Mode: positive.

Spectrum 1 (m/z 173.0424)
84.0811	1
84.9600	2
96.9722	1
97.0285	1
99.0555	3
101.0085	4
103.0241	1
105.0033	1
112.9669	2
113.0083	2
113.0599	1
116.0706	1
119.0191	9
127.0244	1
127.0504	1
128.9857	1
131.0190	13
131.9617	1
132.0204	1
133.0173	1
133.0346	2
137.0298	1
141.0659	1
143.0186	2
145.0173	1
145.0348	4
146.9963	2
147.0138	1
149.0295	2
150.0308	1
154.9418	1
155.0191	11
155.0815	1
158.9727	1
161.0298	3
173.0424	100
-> By mass alone: 127.0504 C5H7N2O2+, 99.0555 C4H7N2O+. tR 19 s.

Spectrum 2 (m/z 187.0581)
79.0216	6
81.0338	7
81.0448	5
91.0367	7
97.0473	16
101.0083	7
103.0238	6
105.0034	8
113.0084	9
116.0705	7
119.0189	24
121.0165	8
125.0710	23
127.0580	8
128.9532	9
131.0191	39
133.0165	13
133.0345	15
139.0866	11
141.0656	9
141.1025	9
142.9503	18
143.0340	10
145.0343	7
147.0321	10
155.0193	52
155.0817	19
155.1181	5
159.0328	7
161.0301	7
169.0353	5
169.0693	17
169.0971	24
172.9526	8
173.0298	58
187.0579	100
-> Tentative composition C6H12NaO5+. Another ion of the same compound would help confirm this. tR 19 s.

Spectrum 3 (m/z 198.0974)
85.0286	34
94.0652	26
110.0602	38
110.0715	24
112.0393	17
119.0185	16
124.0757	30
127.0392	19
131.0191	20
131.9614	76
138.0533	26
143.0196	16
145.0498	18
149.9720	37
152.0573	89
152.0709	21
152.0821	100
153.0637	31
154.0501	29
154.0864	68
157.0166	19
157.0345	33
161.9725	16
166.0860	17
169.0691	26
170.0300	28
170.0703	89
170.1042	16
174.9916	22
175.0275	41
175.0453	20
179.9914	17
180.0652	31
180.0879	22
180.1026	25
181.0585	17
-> Tentative composition C6H16NO6+. A better scan would help confirm this. tR 20 s.

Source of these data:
Source given for the study: Homo sapiens
Instrument: Q Exactive
Preparation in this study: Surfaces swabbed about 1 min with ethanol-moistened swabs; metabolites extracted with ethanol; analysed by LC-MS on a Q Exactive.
Material: surface swab
Setting: house
Extract: ethanol
Data set: Homechem LCMS data
